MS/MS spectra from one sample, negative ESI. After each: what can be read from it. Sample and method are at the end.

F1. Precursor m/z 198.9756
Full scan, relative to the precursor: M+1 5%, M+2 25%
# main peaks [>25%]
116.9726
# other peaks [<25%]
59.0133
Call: Reads as inorganic or metal-containing ion. Elutes at 15.3 min.

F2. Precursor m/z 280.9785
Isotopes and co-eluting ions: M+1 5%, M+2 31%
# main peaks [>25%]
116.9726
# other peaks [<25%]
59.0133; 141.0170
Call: Likely salt cluster ion: C6H9O6ClNa3-. Elutes at 15.2 min.

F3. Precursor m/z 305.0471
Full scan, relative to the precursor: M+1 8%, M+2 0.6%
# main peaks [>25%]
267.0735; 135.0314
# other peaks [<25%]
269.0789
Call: Tentatively Inosine, O=c1nc[nH]c2c1ncn2C1OC(CO)C(O)C1O (C10H12N4O5, [M+Cl]-). The selected precursor is its M+2 isotope peak. Elutes at 13.4 min.

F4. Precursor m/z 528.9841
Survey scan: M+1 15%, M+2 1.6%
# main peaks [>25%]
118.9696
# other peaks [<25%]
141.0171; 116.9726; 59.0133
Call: Reads as inorganic or metal-containing ion. Elutes at 15.3 min.

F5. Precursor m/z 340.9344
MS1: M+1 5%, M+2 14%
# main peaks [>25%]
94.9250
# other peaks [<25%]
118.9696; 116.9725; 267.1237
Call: Reads as inorganic or metal-containing ion. Elutes at 15.2 min.

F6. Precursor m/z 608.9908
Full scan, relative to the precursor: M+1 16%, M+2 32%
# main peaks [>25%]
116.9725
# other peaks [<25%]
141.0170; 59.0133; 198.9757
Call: Reads as inorganic or metal-containing ion. Elutes at 15.2 min.

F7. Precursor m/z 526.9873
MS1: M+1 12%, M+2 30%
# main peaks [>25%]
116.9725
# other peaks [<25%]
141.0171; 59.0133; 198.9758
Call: Reads as inorganic or metal-containing ion. Elutes at 15.2 min.

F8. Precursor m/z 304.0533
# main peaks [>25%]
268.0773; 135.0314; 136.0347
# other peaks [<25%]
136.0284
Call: Composition C10H12ClN4O5-; not identified further. The selected precursor is its M+1 isotope peak. Elutes at 13.5 min.

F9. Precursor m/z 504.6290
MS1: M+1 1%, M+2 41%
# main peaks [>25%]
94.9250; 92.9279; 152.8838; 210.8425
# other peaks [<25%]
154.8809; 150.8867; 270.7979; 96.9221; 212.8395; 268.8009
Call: Reads as inorganic or metal-containing ion. Elutes at 15.0 min.

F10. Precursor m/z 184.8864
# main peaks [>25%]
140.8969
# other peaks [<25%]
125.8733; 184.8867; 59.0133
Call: Reads as inorganic or metal-containing ion. Elutes at 14.5 min.

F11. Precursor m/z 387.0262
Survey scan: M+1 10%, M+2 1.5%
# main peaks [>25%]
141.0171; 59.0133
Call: Likely salt cluster ion: C10H15O10Na4-. Elutes at 15.2 min.

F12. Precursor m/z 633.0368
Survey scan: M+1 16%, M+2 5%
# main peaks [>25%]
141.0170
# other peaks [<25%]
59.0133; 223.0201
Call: Likely salt cluster ion: C16H24O16Na7-. Elutes at 15.2 min.

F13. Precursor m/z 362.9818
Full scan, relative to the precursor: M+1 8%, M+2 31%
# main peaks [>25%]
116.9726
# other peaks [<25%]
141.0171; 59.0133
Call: Likely salt cluster ion: C8H12O8ClNa4-. Elutes at 15.2 min.

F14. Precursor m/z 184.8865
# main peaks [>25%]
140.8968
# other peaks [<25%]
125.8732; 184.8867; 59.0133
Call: Reads as inorganic or metal-containing ion. Elutes at 14.2 min.

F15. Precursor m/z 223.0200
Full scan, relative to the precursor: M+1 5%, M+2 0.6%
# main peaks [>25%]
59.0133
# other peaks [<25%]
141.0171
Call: Likely salt cluster ion: C6H9O6Na2-. Elutes at 15.2 min.

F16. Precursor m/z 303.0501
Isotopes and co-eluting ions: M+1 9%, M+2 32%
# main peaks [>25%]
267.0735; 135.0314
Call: Likely Inosine, O=c1nc[nH]c2c1ncn2C1OC(CO)C(O)C1O (C10H12N4O5, [M+Cl]-). Elutes at 13.5 min.
Structure candidates for C10H12N4O5 [M+Cl]-, most likely first: Inosine, O=c1nc[nH]c2c1ncn2C1OC(CO)C(O)C1O: 0.78 | not listed: 0.22
Peaks: m/z 135.0314 C5H3N4O- | m/z 267.0735 C10H11N4O5- (HCl lost)

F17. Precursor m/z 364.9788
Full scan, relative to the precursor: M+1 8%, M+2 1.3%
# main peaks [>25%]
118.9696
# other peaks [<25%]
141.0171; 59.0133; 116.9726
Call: Reads as inorganic or metal-containing ion. Elutes at 15.2 min.

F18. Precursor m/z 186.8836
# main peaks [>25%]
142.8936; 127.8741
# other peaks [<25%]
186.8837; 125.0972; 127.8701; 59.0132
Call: Reads as inorganic or metal-containing ion. Elutes at 14.0 min.

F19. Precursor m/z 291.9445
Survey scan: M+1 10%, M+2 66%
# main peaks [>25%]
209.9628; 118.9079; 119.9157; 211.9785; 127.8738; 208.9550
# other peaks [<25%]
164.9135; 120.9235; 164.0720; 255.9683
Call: Reads as inorganic or metal-containing ion. Elutes at 14.2 min.

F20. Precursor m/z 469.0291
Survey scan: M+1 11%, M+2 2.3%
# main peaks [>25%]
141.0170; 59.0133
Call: Likely salt cluster ion: C12H18O12Na5-. Elutes at 15.2 min.

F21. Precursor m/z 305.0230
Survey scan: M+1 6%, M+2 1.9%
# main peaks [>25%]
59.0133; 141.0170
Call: Likely salt cluster ion: C8H12O8Na3-. Elutes at 15.2 min.

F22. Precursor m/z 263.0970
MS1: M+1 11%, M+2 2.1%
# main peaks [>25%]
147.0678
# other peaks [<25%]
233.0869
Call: Likely formula C12H16N4OS ([M-H]-, ion C12H15N4OS-). Elutes at 14.5 min.
Peaks: m/z 147.0678 C7H7N4-

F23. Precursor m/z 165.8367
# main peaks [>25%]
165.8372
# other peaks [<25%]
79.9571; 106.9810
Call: Reads as inorganic or metal-containing ion. This scan alone may not settle the call. Elutes at 14.5 min.

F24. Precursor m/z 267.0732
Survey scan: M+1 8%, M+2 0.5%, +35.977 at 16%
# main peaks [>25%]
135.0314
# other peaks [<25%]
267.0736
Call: Likely Inosine, O=c1nc[nH]c2c1ncn2C1OC(CO)C(O)C1O (C10H12N4O5, [M-H]-). This scan alone may not settle the call. Elutes at 13.7 min.
Structure candidates for C10H12N4O5 [M-H]-, most likely first: Inosine, O=c1nc[nH]c2c1ncn2C1OC(CO)C(O)C1O: 0.74 | Allopurinol riboside, OCC1OC(n2ncc3c(O)ncnc32)C(O)C1O: 0.05 | not listed: 0.21
Peaks: m/z 135.0314 C5H3N4O- | m/z 267.0736 C10H11N4O5- precursor

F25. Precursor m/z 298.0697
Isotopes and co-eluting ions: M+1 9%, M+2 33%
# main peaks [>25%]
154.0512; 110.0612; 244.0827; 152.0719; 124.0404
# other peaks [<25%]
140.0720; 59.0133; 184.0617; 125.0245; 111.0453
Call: Fragments with one fitting formula: 154.0512 C7H8NO3-, 152.0719 C8H10NO2-, 140.0720 C7H10NO2-, 125.0245 C6H5O3-, 124.0404 C6H6NO2-, 111.0453 C6H7O2-, 110.0612 C6H8NO-. Candidate ion formulas, none certain: C10H17ClNO7-, score 0.37. Elutes at 13.4 min.

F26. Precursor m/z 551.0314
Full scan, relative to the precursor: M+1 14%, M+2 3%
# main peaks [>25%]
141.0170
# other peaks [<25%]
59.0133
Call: Likely salt cluster ion: C14H21O14Na6-. Elutes at 15.2 min.

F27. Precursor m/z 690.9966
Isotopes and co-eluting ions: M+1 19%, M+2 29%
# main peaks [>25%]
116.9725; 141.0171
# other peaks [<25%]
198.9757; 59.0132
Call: Reads as inorganic or metal-containing ion. Elutes at 15.3 min.

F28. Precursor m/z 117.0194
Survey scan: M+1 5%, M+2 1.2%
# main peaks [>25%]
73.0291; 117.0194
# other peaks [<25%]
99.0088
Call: Likely Succinic acid, O=C(O)CCC(=O)O (C4H6O4, [M-H]-). Elutes at 13.5 min.
Structure candidates for C4H6O4 [M-H]-, most likely first: Succinic acid, O=C(O)CCC(=O)O: 0.78 | not listed: 0.22
Peaks: m/z 73.0291 C3H5O2- (CO2 lost) | m/z 99.0088 C4H3O3- (H2O lost) | m/z 117.0194 C4H5O4- precursor

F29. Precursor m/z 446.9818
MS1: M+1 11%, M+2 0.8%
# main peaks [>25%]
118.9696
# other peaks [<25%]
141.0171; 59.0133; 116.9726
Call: Reads as inorganic or metal-containing ion. Elutes at 15.3 min.

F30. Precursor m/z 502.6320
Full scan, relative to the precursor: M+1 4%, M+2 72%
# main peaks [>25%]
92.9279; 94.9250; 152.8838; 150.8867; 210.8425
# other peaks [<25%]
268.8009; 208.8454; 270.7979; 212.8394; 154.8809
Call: Reads as inorganic or metal-containing ion. Elutes at 15.0 min.

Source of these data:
Organism or sample type: Mus musculus
Acquired on: Thermo Exactive Plus Orbitrap
Study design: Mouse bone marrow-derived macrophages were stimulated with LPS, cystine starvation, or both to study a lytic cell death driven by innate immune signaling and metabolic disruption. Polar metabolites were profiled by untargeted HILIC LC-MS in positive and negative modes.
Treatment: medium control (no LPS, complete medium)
Method: HILIC, negative mode
Material: bone marrow-derived macrophages
Genotype: wild type
Time: 9 h
Dataset: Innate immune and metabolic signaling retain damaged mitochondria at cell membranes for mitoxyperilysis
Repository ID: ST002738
